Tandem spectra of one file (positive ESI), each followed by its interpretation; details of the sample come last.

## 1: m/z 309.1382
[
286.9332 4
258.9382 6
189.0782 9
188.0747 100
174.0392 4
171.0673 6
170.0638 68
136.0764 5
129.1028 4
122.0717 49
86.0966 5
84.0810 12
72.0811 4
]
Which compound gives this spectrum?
[M]+ of C14H21N4O2S; best candidate, uncertain: Cc1ncc(C[n+]2c(CCO)sc(CCO)c2C)c(N)n1. tR 0.3 min.
Peaks: m/z 72.0811 C4H10N+; m/z 84.0810 C5H10N+; m/z 86.0966 C5H12N+; m/z 122.0717 C6H8N3+; m/z 129.1028 C6H13N2O+; m/z 136.0764 C8H10NO+; m/z 170.0638 C8H12NOS+; m/z 188.0747 C8H14NO2S+
Structure candidates for C14H21N4O2S [M]+, most likely first: 0.54 Cc1ncc(C[n+]2c(CCO)sc(CCO)c2C)c(N)n1; 0.03 Cc1ncc(C[n+]2c(C(C)O)sc(CCO)c2C)c(N)n1; 0.43 not listed

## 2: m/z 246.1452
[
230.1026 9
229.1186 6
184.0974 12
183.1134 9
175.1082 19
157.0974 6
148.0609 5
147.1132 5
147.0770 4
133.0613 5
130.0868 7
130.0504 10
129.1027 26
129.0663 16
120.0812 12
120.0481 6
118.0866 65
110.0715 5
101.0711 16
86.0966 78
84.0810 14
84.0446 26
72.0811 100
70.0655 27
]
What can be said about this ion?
C10H20N3O4+; most likely C10H19N3O4 as [M+H]+. No structure assigned. Class: Carboxylic acids and derivatives. This scan alone may not settle the call. tR 0.5 min.
Peaks: m/z 70.0655 C4H8N+; m/z 72.0811 C4H10N+; m/z 84.0446 C4H6NO+; m/z 84.0810 C5H10N+; m/z 86.0966 C5H12N+; m/z 101.0711 C4H9N2O+; m/z 110.0715 C5H8N3+; m/z 118.0866 C5H12NO2+; m/z 120.0812 C8H10N+; m/z 129.0663 C5H9N2O2+; m/z 129.1027 C6H13N2O+; m/z 130.0504 C5H8NO3+; m/z 130.0868 C6H12NO2+; m/z 133.0613 C4H9N2O3+; m/z 147.0770 C5H11N2O3+ loss of C5H9NO; m/z 147.1132 C6H15N2O2+ loss of C4H5NO2; m/z 148.0609 C5H10NO4+ loss of C5H10N2; m/z 157.0974 C7H13N2O2+ loss of C3H7NO2; m/z 175.1082 C7H15N2O3+ loss of C3H5NO; m/z 183.1134 C9H15N2O2+ loss of CH5NO2; m/z 184.0974 C9H14NO3+ loss of CH6N2O; m/z 229.1186 C10H17N2O4+ loss of NH3

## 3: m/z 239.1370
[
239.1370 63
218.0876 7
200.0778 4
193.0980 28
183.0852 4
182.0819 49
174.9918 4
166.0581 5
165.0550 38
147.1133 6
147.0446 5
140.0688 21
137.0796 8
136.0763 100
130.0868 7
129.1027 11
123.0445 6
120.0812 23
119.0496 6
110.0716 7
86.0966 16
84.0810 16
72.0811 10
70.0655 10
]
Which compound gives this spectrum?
C10H20N2NaO3+; most likely C10H20N2O3 as [M+Na]+. No structure assigned. tR 0.5 min.
Peaks: m/z 70.0655 C4H8N+; m/z 72.0811 C4H10N+; m/z 84.0810 C5H10N+; m/z 86.0966 C5H12N+; m/z 119.0496 C8H7O+; m/z 120.0812 C8H10N+; m/z 123.0445 C7H7O2+; m/z 129.1027 C6H13N2O+; m/z 130.0868 C6H12NO2+; m/z 136.0763 C8H10NO+; m/z 140.0688 C5H11NNaO2+ loss of C5H9NO; m/z 147.1133 C6H15N2O2+ loss of C4H5NaO; m/z 239.1370 C10H20N2NaO3+ precursor

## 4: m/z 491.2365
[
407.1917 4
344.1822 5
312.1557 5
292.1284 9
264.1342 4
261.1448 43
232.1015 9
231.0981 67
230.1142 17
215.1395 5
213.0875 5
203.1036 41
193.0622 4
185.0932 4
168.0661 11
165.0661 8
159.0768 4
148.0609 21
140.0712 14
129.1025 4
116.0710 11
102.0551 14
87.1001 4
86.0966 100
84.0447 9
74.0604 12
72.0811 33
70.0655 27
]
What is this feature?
C20H35N4O10+; most likely C20H34N4O10 as [M+H]+. No structure assigned. tR 0.8 min.
Peaks: m/z 70.0655 C4H8N+; m/z 72.0811 C4H10N+; m/z 74.0604 C3H8NO+; m/z 84.0447 C4H6NO+; m/z 86.0966 C5H12N+; m/z 102.0551 C4H8NO2+; m/z 116.0710 C5H10NO2+; m/z 129.1025 C6H13N2O+; m/z 140.0712 C7H10NO2+; m/z 148.0609 C5H10NO4+; m/z 159.0768 C6H11N2O3+; m/z 165.0661 C8H9N2O2+; m/z 168.0661 C8H10NO3+; m/z 185.0932 C8H13N2O3+; m/z 193.0622 C9H9N2O3+; m/z 203.1036 C8H15N2O4+; m/z 213.0875 C9H13N2O4+; m/z 215.1395 C10H19N2O3+; m/z 230.1142 C9H16N3O4+; m/z 231.0981 C9H15N2O5+; m/z 261.1448 C11H21N2O5+; m/z 264.1342 C13H18N3O3+; m/z 312.1557 C14H22N3O5+; m/z 344.1822 C15H26N3O6+

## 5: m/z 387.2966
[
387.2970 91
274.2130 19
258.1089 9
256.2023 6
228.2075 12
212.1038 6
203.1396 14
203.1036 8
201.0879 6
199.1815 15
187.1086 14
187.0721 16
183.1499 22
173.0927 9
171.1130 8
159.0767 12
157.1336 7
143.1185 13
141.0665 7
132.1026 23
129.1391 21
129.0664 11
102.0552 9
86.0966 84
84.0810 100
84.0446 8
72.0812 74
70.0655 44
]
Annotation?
C19H39N4O4+; most likely C19H38N4O4 as [M+H]+. No structure assigned. tR 1.2 min.
Peaks: m/z 70.0655 C4H8N+; m/z 72.0812 C4H10N+; m/z 84.0446 C4H6NO+; m/z 84.0810 C5H10N+; m/z 86.0966 C5H12N+; m/z 102.0552 C4H8NO2+; m/z 129.0664 C5H9N2O2+; m/z 129.1391 C7H17N2+; m/z 132.1026 C6H14NO2+; m/z 141.0665 C6H9N2O2+; m/z 143.1185 C7H15N2O+; m/z 157.1336 C8H17N2O+; m/z 159.0767 C6H11N2O3+; m/z 171.1130 C8H15N2O2+; m/z 173.0927 C7H13N2O3+; m/z 183.1499 C10H19N2O+; m/z 187.0721 C7H11N2O4+; m/z 187.1086 C8H15N2O3+; m/z 199.1815 C11H23N2O+; m/z 201.0879 C8H13N2O4+; m/z 203.1036 C8H15N2O4+; m/z 203.1396 C9H19N2O3+; m/z 212.1038 C9H14N3O3+; m/z 228.2075 C12H26N3O+; m/z 256.2023 C13H26N3O2+; m/z 274.2130 C13H28N3O3+; m/z 387.2970 C19H39N4O4+ precursor

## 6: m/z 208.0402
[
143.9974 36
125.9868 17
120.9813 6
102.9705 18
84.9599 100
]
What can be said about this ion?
Reads as calcium adduct ion (CaC7H10N3O2+). tR 1.6 min.

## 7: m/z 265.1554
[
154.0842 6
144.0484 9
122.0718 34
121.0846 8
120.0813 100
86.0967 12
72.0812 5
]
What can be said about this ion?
Likely Phenylalanylvaline, CC(C)C(NC(=O)C(N)Cc1ccccc1)C(=O)O or a close isomer (C14H20N2O3, [M+H]+). tR 1.6 min.
Peaks: m/z 72.0812 C4H10N+; m/z 86.0967 C5H12N+; m/z 120.0813 C8H10N+
Structure candidates for C14H20N2O3 [M+H]+, most likely first: 0.88 Phenylalanylvaline, CC(C)C(NC(=O)C(N)Cc1ccccc1)C(=O)O; 0.12 not listed

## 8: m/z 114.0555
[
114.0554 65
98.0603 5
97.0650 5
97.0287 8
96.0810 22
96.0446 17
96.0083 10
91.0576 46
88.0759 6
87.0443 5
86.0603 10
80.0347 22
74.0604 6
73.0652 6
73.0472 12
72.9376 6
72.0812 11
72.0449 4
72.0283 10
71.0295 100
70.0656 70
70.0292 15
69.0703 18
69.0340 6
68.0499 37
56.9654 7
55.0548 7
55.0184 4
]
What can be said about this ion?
Ion formula probably C5H8NO2+. Possibly formed in the source. tR 1.9 min.

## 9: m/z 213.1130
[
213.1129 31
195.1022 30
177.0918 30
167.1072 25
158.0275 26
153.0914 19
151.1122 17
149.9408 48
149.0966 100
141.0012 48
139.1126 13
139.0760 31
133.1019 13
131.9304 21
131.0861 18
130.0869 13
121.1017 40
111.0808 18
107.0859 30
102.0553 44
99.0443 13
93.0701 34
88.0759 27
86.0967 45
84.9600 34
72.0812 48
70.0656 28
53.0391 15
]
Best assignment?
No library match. No confident formula. Mass differences fit H2O to 195.1022, 2 H2O to 177.0918, CH2O2 to 167.1072, CH2O2 + H2O to 149.0966. Small ions: 151.1122 C10H15O+, 149.0966 C10H13O+, 139.1126 C9H15O+, 139.0760 C8H11O2+, 133.1019 C10H13+, 121.1017 C9H13+, 111.0808 C7H11O+, 107.0859 C8H11+, 99.0443 C5H7O2+, 93.0701 C7H9+, 88.0759 C4H10NO+, 72.0812 C4H10N+, 70.0656 C4H8N+, 53.0391 C4H5+. Possible markers: 70.0656 (proline immonium). tR 2.4 min.

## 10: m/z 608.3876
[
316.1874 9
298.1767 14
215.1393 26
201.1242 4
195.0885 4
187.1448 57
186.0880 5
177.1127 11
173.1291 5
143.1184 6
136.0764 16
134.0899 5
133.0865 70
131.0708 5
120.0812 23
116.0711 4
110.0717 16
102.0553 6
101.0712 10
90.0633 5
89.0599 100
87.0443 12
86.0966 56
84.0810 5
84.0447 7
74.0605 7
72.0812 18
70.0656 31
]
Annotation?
Ion formula probably C26H58NO14+. This scan alone may not settle the call. tR 2.5 min.
Peaks: m/z 87.0443 C4H7O2+; m/z 89.0599 C4H9O2+; m/z 131.0708 C6H11O3+; m/z 133.0865 C6H13O3+; m/z 177.1127 C8H17O4+

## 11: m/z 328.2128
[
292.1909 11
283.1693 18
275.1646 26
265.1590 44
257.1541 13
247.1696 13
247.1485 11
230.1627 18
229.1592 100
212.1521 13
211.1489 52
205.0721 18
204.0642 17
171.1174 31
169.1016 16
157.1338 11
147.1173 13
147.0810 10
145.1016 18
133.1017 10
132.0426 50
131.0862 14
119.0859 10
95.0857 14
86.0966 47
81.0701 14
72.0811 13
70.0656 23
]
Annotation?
Ion formula probably C17H30NO5+. The call may need more than this one scan. tR 2.6 min.
Peaks: m/z 81.0701 C6H9+; m/z 95.0857 C7H11+; m/z 119.0859 C9H11+; m/z 131.0862 C10H11+; m/z 133.1017 C10H13+; m/z 145.1016 C11H13+; m/z 147.0810 C10H11O+; m/z 147.1173 C11H15+; m/z 169.1016 C13H13+; m/z 171.1174 C13H15+; m/z 211.1489 C16H19+; m/z 229.1592 C16H21O+ loss of CH9NO4; m/z 247.1696 C16H23O2+ loss of CH7NO3; m/z 257.1541 C17H21O2+ loss of H9NO3; m/z 275.1646 C17H23O3+ loss of 2 H2O + NH3; m/z 292.1909 C17H26NO3+ loss of 2 H2O

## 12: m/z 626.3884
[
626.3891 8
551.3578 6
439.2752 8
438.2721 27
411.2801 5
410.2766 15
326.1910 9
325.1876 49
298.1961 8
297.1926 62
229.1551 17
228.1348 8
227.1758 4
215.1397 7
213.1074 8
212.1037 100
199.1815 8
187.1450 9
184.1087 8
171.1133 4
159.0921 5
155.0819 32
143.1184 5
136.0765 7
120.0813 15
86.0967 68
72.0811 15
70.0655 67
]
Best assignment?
Tentatively CCC(C)C(NC(=O)CNC(=O)C(CC(C)C)NC(=O)C1CCCN1)C(=O)NC(C(=O)NCC(=O)NCC(=O)O)C(C)CC or a related isomer (C29H51N7O8, [M+H]+). tR 2.7 min.
Peaks: m/z 70.0655 C4H8N+; m/z 72.0811 C4H10N+; m/z 86.0967 C5H12N+; m/z 120.0813 C8H10N+; m/z 136.0765 C8H10NO+; m/z 143.1184 C7H15N2O+; m/z 155.0819 C7H11N2O2+; m/z 159.0921 C10H11N2+; m/z 171.1133 C8H15N2O2+; m/z 184.1087 C8H14N3O2+; m/z 187.1450 C9H19N2O2+; m/z 199.1815 C11H23N2O+; m/z 212.1037 C9H14N3O3+; m/z 215.1397 C10H19N2O3+; m/z 227.1758 C12H23N2O2+; m/z 228.1348 C10H18N3O3+; m/z 229.1551 C11H21N2O3+; m/z 438.2721 C21H36N5O5+; m/z 551.3578 C27H47N6O6+ loss of C2H5NO2; m/z 626.3891 C29H52N7O8+ precursor

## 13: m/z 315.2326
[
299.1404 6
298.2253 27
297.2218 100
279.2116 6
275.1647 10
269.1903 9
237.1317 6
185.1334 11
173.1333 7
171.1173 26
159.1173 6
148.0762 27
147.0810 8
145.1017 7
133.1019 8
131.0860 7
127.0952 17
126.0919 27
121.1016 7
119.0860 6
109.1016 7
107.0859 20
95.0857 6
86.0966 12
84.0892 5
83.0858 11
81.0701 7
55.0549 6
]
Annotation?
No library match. No confident formula. Mass differences fit H2O to 297.2218. Small ions: 173.1333 C13H17+, 171.1173 C13H15+, 159.1173 C12H15+, 145.1017 C11H13+, 133.1019 C10H13+, 131.0860 C10H11+, 121.1016 C9H13+, 119.0860 C9H11+, 109.1016 C8H13+, 107.0859 C8H11+, 95.0857 C7H11+, 86.0966 C5H12N+, 83.0858 C6H11+, 81.0701 C6H9+, 55.0549 C4H7+. tR 2.8 min.

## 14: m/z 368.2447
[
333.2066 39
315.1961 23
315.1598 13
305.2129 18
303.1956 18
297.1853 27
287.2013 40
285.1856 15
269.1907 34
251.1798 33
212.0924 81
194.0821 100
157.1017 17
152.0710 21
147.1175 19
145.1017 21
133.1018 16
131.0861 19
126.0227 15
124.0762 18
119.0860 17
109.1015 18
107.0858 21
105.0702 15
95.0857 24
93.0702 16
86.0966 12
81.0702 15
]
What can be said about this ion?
Ion formula probably C20H34NO5+. tR 2.9 min.
Peaks: m/z 81.0702 C6H9+; m/z 86.0966 C5H12N+; m/z 93.0702 C7H9+; m/z 95.0857 C7H11+; m/z 105.0702 C8H9+; m/z 107.0858 C8H11+; m/z 109.1015 C8H13+; m/z 119.0860 C9H11+; m/z 124.0762 C7H10NO+; m/z 131.0861 C10H11+; m/z 133.1018 C10H13+; m/z 145.1017 C11H13+; m/z 147.1175 C11H15+; m/z 152.0710 C8H10NO2+; m/z 157.1017 C12H13+; m/z 194.0821 C10H12NO3+; m/z 212.0924 C10H14NO4+; m/z 251.1798 C19H23+; m/z 269.1907 C19H25O+ loss of CH9NO4; m/z 285.1856 C19H25O2+ loss of CH9NO3; m/z 287.2013 C19H27O2+ loss of CH7NO3; m/z 297.1853 C20H25O2+ loss of H9NO3; m/z 303.1956 C19H27O3+ loss of CH7NO2; m/z 305.2129 C19H29O3+ loss of CH5NO2; m/z 315.1961 C20H27O3+ loss of 2 H2O + NH3; m/z 333.2066 C20H29O4+ loss of H2O + NH3

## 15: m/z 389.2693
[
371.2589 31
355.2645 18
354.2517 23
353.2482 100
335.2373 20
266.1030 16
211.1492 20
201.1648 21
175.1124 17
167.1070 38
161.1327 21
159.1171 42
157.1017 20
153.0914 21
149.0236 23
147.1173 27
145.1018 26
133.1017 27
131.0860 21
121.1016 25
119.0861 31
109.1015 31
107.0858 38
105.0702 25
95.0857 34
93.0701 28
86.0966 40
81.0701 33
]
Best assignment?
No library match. No confident formula. Mass differences fit H2O to 371.2589, 2 H2O to 353.2482, 3 H2O to 335.2373. Small ions: 161.1327 C12H17+, 159.1171 C12H15+, 157.1017 C12H13+, 147.1173 C11H15+, 145.1018 C11H13+, 133.1017 C10H13+, 131.0860 C10H11+, 121.1016 C9H13+, 119.0861 C9H11+, 109.1015 C8H13+, 107.0858 C8H11+, 105.0702 C8H9+, 95.0857 C7H11+, 93.0701 C7H9+, 86.0966 C5H12N+, 81.0701 C6H9+. Possible markers: 86.0966 (leucine or isoleucine immonium). tR 3.0 min.

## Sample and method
Sample origin: Mus musculus
MS platform: Q-Exactive
Genotype: Apoe knockout
Material: feces
Data set: ApoEKO IHC mousegut
